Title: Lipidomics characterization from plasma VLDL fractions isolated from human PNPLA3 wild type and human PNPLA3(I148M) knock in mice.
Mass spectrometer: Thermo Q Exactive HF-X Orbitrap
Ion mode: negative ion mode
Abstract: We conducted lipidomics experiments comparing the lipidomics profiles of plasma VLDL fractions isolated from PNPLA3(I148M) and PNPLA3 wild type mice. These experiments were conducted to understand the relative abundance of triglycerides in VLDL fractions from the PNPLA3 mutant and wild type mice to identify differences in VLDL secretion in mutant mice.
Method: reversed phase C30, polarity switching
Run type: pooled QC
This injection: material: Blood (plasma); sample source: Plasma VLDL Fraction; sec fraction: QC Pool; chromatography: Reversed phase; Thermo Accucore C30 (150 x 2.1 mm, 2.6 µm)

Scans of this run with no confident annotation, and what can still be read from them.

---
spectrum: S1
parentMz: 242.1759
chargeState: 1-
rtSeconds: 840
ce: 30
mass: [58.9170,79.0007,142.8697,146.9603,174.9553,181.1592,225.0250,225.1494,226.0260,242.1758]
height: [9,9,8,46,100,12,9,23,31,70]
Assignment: Tentative composition C13H24NO3-. The call may need more than this one scan. Some main peaks are unassigned, so the spectrum may be mixed.

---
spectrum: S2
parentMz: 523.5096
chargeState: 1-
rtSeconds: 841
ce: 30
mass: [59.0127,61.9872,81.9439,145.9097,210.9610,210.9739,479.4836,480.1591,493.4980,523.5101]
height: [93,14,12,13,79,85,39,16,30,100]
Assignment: The ion is C34H67O3-. A better scan would help confirm this.

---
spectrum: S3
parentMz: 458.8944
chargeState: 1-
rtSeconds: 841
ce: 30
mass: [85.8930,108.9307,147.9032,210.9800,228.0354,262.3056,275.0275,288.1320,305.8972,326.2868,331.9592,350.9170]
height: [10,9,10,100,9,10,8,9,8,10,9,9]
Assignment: Likely inorganic or metal-containing ion.

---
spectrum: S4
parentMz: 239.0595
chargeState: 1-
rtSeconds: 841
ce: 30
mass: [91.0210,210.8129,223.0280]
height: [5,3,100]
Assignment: Formula candidates: C8H15O6S- 0.34; C11H12ClN2O2- 0.10.

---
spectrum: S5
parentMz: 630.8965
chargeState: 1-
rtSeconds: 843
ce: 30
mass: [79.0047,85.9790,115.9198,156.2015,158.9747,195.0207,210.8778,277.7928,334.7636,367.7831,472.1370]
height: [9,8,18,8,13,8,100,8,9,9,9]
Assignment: Likely inorganic or metal-containing ion.

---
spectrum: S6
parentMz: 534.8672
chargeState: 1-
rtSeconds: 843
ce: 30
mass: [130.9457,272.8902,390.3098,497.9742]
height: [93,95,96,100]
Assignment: Likely inorganic or metal-containing ion.

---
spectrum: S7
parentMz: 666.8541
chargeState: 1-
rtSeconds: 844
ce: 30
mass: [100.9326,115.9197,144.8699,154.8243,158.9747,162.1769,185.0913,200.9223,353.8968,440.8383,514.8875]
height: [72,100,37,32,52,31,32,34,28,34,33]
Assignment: Likely inorganic or metal-containing ion.

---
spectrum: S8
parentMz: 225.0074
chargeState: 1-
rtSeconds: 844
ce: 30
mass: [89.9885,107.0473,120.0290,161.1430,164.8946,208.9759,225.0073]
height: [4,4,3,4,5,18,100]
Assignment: Formula candidates: C9H6ClN2O3- 0.12.

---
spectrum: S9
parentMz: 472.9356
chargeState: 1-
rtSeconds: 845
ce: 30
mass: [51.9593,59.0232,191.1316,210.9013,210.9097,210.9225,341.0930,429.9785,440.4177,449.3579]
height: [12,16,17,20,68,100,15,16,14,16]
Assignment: Likely inorganic or metal-containing ion.

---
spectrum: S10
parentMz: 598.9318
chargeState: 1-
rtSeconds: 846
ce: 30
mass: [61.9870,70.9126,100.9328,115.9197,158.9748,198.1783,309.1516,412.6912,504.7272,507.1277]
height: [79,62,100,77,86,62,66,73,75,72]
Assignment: Likely inorganic or metal-containing ion.

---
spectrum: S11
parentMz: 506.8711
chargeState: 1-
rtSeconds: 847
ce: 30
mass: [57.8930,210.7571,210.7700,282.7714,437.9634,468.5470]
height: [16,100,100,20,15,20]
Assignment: Likely inorganic or metal-containing ion. The spectrum may be mixed.

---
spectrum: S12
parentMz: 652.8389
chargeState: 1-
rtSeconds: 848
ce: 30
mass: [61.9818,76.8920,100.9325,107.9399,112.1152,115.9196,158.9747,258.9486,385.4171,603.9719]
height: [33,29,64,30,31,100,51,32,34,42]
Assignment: Likely inorganic or metal-containing ion.

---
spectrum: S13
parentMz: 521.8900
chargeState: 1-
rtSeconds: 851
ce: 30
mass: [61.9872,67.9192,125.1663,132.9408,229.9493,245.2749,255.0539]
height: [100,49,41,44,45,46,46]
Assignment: Likely inorganic or metal-containing ion. The spectrum may be mixed.

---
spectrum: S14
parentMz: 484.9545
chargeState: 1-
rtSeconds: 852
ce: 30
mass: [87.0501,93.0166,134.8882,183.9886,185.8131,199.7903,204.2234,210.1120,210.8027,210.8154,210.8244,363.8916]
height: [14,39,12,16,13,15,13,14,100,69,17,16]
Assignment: Likely inorganic or metal-containing ion.

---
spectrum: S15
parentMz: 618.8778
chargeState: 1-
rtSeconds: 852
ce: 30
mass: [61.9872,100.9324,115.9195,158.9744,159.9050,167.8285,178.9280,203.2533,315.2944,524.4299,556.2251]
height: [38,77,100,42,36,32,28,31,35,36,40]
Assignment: Likely inorganic or metal-containing ion.

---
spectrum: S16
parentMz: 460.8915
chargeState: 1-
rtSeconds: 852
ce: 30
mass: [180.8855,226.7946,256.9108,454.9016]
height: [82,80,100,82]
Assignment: Likely inorganic or metal-containing ion.

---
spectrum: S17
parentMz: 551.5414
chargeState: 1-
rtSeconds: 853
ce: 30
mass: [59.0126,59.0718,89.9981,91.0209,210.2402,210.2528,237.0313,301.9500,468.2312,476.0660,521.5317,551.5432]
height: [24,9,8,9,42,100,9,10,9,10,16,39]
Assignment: The ion is C36H71O3-. A better scan would help confirm this. Some main peaks are unassigned, so the spectrum may be mixed. The spectrum may be mixed.

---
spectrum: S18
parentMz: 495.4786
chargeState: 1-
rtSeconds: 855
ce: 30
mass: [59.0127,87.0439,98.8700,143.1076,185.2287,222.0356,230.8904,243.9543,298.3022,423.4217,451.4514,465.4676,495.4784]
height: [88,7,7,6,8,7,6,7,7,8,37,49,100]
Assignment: The ion is C32H63O3-.

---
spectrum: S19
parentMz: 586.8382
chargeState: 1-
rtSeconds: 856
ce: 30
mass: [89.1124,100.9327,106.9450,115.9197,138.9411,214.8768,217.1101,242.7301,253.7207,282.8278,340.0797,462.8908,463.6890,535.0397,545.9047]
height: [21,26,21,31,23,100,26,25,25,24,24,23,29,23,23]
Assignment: Likely inorganic or metal-containing ion.
